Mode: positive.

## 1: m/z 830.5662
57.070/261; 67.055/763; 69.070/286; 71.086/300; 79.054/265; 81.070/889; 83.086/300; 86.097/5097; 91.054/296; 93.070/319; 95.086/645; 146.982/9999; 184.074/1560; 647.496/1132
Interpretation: Ion C46H82NNaO8P+, likely [M+Na]+ of C46H82NO8P; structure open. Class: Glycerophospholipids. It comes off at 8.3 min.
Annotated peaks: 67.055: C5H7+ | 81.070: C6H9+ | 86.097: C5H12N+ | 95.086: C7H11+ | 146.982: C2H5NaO4P+

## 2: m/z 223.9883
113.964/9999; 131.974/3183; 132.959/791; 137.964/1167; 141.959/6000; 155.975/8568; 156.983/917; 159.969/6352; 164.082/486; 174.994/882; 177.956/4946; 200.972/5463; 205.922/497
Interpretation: Reads as inorganic or metal-containing ion. It comes off at 8.3 min.

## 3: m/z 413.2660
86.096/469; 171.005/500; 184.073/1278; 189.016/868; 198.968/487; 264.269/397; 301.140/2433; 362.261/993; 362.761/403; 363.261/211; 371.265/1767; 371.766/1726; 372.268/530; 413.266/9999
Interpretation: By mass alone: 86.096 C5H12N+. No formula scored well. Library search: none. It comes off at 7.3 min.

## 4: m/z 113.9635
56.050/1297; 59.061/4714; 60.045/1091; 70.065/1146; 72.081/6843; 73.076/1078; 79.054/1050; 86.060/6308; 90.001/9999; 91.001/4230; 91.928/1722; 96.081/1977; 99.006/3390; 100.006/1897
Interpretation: No formula scored well. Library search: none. It comes off at 8.2 min.

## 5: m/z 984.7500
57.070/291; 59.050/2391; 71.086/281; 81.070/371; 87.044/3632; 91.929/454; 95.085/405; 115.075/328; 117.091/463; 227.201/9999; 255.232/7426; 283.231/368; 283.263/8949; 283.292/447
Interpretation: [M+NH4]+ of C52H102O15; a weak lead is CCCCCCCCCCCCCCCC(=O)OCCOCCOCCOCCOCCOCCOCCOCCOCCOCCOCCOCCOC(=O)CCCCCCCCCCC or something close to it. Class: Glycerolipids. It comes off at 8.1 min.
Possible structures for C52H102O15 [M+NH4]+ (probability): 65% CCCCCCCCCCCCCCCC(=O)OCCOCCOCCOCCOCCOCCOCCOCCOCCOCCOCCOCCOC(=O)CCCCCCCCCCC | 35% other
Annotated peaks: 59.050: C3H7O+ | 87.044: C4H7O2+ | 95.085: C7H11+ | 117.091: C6H13O2+ | 227.201: C14H27O2+ | 255.232: C16H31O2+ | 283.263: C18H35O2+

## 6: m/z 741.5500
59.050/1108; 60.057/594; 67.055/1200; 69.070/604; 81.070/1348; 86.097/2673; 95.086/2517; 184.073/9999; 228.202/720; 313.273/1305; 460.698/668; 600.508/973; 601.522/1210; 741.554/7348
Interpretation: By mass alone: 95.086 C7H11+, 86.097 C5H12N+, 81.070 C6H9+, 69.070 C5H9+, 67.055 C5H7+, 59.050 C3H7O+. No formula scored well. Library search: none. It comes off at 8.0 min.

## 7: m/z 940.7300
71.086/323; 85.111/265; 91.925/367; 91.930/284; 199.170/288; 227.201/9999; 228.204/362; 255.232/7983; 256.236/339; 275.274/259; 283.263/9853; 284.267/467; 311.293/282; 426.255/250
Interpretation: [M+NH4]+ of C50H98O14; a weak lead is CCCCCCCCCCCCCCCC(=O)OCCOCCOCCOCCOCCOCCOCCOCCOCCOCCOCCOC(=O)CCCCCCCCCCC or something close to it. Class: Glycerolipids. It comes off at 8.2 min.
Possible structures for C50H98O14 [M+NH4]+ (probability): 62% CCCCCCCCCCCCCCCC(=O)OCCOCCOCCOCCOCCOCCOCCOCCOCCOCCOCCOC(=O)CCCCCCCCCCC | 38% other
Annotated peaks: 227.201: C14H27O2+ | 255.232: C16H31O2+ | 283.263: C18H35O2+

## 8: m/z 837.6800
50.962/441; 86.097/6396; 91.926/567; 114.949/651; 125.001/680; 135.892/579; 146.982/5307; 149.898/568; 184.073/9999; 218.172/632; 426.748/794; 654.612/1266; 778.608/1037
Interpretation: Tentative composition C47H95N2NaO6P+. It comes off at 7.4 min.
Annotated peaks: 86.097: C5H12N+ | 146.982: C2H5NaO4P+ | 778.608: C44H86NNaO6P+

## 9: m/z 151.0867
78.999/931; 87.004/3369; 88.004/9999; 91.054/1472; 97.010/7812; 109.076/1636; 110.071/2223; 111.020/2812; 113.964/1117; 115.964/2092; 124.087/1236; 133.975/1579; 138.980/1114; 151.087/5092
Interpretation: Tentative composition C8H11N2O+. It comes off at 8.1 min.

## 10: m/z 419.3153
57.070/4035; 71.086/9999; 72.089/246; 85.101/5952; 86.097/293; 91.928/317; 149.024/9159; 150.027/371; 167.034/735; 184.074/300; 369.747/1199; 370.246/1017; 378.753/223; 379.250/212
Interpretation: Tentative formulas, best first: C26H43O4+ 0.87. Top candidate: [M+H]+ of C26H42O4. Assuming C26H43O4+: fragments: 167.034 C8H7O4+, 149.024 C8H5O3+, 85.101 C6H13+, 71.086 C5H11+, 57.070 C4H9+. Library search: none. It comes off at 7.5 min.

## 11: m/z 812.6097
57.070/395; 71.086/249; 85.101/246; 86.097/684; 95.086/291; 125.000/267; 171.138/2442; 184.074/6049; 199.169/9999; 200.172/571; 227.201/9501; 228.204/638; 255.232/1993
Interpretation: By mass alone: 171.138 C10H19O2+, 86.097 C5H12N+. No formula scored well. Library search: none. It comes off at 7.4 min.

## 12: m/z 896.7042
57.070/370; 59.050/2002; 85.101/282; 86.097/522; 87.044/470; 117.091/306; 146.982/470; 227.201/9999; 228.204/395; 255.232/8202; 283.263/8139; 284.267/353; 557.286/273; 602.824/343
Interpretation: [M+NH4]+ of C48H94O13; a weak lead is CCCCCCCCCCCCCCCC(=O)OCCOCCOCCOCCOCCOCCOCCOCCOCCOCCOC(=O)CCCCCCCCCCC or something close to it. Class: Glycerolipids. It comes off at 8.2 min.
Possible structures for C48H94O13 [M+NH4]+ (probability): 58% CCCCCCCCCCCCCCCC(=O)OCCOCCOCCOCCOCCOCCOCCOCCOCCOCCOC(=O)CCCCCCCCCCC | 42% other
Annotated peaks: 59.050: C3H7O+ | 87.044: C4H7O2+ | 227.201: C14H27O2+ | 255.232: C16H31O2+ | 283.263: C18H35O2+

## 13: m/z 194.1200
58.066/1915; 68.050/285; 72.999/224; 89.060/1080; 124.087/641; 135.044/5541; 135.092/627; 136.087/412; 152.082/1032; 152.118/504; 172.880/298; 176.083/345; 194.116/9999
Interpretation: Ion C11H16NO2+, likely [M+H]+ of C11H15NO2; structure open. It comes off at 8.3 min.
Annotated peaks: 58.066: C3H8N+ | 68.050: C4H6N+ | 135.044: C8H7O2+ | 152.082: C9H12O2+• | 194.116: C11H16NO2+ (precursor)

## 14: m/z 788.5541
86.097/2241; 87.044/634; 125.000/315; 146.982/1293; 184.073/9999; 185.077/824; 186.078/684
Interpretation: Tentative composition C44H80NNaO7P+. Class: Glycerophospholipids. It comes off at 8.2 min.
Annotated peaks: 86.097: C5H12N+ | 87.044: C4H7O2+ | 146.982: C2H5NaO4P+

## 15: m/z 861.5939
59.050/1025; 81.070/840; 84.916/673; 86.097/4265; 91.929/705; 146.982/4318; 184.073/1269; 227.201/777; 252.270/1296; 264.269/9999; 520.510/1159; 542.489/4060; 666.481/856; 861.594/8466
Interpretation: By mass alone: 86.097 C5H12N+, 81.070 C6H9+, 59.050 C3H7O+. No formula scored well. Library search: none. It comes off at 7.4 min.

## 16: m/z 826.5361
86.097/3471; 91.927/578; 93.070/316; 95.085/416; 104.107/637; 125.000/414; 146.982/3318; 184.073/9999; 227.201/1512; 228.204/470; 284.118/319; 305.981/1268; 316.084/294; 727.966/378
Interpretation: By mass alone: 104.107 C5H14NO+, 86.097 C5H12N+. No formula scored well. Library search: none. It comes off at 7.7 min.

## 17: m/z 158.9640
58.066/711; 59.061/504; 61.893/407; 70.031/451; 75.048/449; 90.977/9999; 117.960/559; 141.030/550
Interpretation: Reads as inorganic or metal-containing ion. A better scan would help confirm this. It comes off at 8.3 min.

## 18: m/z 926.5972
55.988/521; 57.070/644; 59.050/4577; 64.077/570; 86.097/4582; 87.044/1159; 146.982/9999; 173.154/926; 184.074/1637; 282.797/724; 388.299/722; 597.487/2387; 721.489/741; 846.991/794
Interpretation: By mass alone: 87.044 C4H7O2+, 86.097 C5H12N+, 59.050 C3H7O+, 57.070 C4H9+. No formula scored well. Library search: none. It comes off at 8.3 min.

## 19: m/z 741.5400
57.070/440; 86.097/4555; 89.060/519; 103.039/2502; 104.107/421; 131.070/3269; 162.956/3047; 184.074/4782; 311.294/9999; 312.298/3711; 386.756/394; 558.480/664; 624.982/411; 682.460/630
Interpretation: By mass alone: 131.070 C6H11O3+, 103.039 C4H7O3+, 89.060 C4H9O2+, 86.097 C5H12N+. No formula scored well. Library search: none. It comes off at 7.4 min.

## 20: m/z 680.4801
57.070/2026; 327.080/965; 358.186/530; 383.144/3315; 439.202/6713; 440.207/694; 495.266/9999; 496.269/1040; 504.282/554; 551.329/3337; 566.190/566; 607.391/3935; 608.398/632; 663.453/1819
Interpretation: Likely Tris(2,4-di-tert-butylphenyl)phosphate, CC(C)(C)c1ccc(OP(=O)(Oc2ccc(C(C)(C)C)cc2C(C)(C)C)Oc2ccc(C(C)(C)C)cc2C(C)(C)C)c(C(C)(C)C)c1 (C42H63O4P, [M+NH4]+). Class: Organic phosphoric acids and derivatives. It comes off at 8.4 min.
Possible structures for C42H63O4P [M+NH4]+ (probability): 85% Tris(2,4-di-tert-butylphenyl)phosphate, CC(C)(C)c1ccc(OP(=O)(Oc2ccc(C(C)(C)C)cc2C(C)(C)C)Oc2ccc(C(C)(C)C)cc2C(C)(C)C)c(C(C)(C)C)c1 | 15% other
Annotated peaks: 57.070: C4H9+ (piece *C(C)(C)C) | 439.202: C26H32O4P+ | 495.266: C30H40O4P+ | 551.329: C34H48O4P+ | 607.391: C38H56O4P+ | 663.453: C42H64O4P+

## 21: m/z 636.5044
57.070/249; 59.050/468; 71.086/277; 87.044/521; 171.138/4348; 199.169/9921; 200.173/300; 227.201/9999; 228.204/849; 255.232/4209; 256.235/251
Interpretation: Likely CCCCCCCCCCCC(=O)OCCOCCOCCOCCOCCOCCOC(=O)CCCCCCCCC or a close isomer (C34H66O9, [M+NH4]+). It comes off at 7.6 min.
Possible structures for C34H66O9 [M+NH4]+ (probability): 73% CCCCCCCCCCCC(=O)OCCOCCOCCOCCOCCOCCOC(=O)CCCCCCCCC | 27% other
Annotated peaks: 59.050: C3H7O+ | 87.044: C4H7O2+ | 171.138: C10H19O2+ | 199.169: C12H23O2+ | 227.201: C14H27O2+ | 255.232: C16H31O2+

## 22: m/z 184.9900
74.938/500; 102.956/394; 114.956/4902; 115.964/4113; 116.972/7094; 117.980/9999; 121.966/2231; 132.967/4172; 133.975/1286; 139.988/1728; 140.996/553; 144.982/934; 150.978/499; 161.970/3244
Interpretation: Reads as inorganic or metal-containing ion. It comes off at 8.5 min.

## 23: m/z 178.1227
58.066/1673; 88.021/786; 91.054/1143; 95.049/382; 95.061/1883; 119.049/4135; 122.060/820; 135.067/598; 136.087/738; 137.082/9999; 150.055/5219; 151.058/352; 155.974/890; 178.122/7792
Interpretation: Ion C11H16NO+, likely [M]+ of C11H16NO; structure open. It comes off at 7.6 min.

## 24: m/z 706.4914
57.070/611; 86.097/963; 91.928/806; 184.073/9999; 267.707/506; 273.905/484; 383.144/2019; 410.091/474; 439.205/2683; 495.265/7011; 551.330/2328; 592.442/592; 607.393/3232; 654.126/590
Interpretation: By mass alone: 86.097 C5H12N+, 57.070 C4H9+. Tentative formulas, best first: C37H74NO7P2+ 0.14. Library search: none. It comes off at 8.4 min.

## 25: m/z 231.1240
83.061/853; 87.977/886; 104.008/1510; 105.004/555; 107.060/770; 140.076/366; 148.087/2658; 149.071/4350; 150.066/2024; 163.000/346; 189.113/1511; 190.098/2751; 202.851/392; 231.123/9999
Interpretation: Tentative composition C12H15N4O+. It comes off at 8.6 min.
Annotated peaks: 83.061: C4H7N2+ | 107.060: C6H7N2+ | 148.087: C8H10N3+ | 149.071: C8H9N2O+ | 150.066: C7H8N3O+ | 189.113: C10H13N4+ | 190.098: C10H12N3O+ | 231.123: C12H15N4O+ (precursor)

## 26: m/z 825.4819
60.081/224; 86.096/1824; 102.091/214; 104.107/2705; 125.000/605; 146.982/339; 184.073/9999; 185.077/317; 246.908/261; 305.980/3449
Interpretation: By mass alone: 104.107 C5H14NO+, 86.096 C5H12N+. Commonly read as 104.107 (choline), though other structures fit. No formula scored well. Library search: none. It comes off at 7.5 min.

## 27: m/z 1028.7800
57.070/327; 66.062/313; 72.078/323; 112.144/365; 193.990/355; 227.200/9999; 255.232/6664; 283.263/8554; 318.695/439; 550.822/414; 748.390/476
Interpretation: Tentative composition C54H110NO16+. It comes off at 8.2 min.
Possible structures for C54H106O16 [M+NH4]+ (probability): 21% CCCCCCCCCCCCCCCC(=O)OCCOCCOCCOCCOCCOCCOCCOCCOCCOCCOCCOCCOCCOC(=O)CCCCCCCCCCC (in silico) | 79% other
Annotated peaks: 227.200: C14H27O2+ | 255.232: C16H31O2+ | 283.263: C18H35O2+

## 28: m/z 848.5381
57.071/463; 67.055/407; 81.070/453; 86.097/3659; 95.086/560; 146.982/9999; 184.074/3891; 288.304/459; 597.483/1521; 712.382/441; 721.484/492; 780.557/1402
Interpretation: By mass alone: 95.086 C7H11+, 86.097 C5H12N+. No formula scored well. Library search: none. It comes off at 8.1 min.

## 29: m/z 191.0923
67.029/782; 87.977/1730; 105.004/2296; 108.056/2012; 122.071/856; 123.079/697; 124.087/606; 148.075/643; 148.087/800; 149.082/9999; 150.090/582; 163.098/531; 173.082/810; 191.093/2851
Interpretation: Ion C9H11N4O+, likely [M+H]+ of C9H10N4O; structure open. It comes off at 7.8 min.
Annotated peaks: 67.029: C3H3N2+ | 108.056: C5H6N3+ | 122.071: C6H8N3+ | 124.087: C6H10N3+ | 148.087: C8H10N3+ | 149.082: C7H9N4+ | 163.098: C8H11N4+ | 173.082: C9H9N4+ | 191.093: C9H11N4O+ (precursor)

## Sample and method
Sample origin: Homo sapiens
MS platform: Q Exactive
Preparation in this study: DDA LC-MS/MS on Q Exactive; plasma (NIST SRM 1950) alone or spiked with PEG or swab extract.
Sample metadata: method: DDA, Q Exactive; material: plasma (NIST SRM 1950); treatment: spiked with swab extract
Project: KendrickMassFilter EvaluationDataset PUBLIC
MassIVE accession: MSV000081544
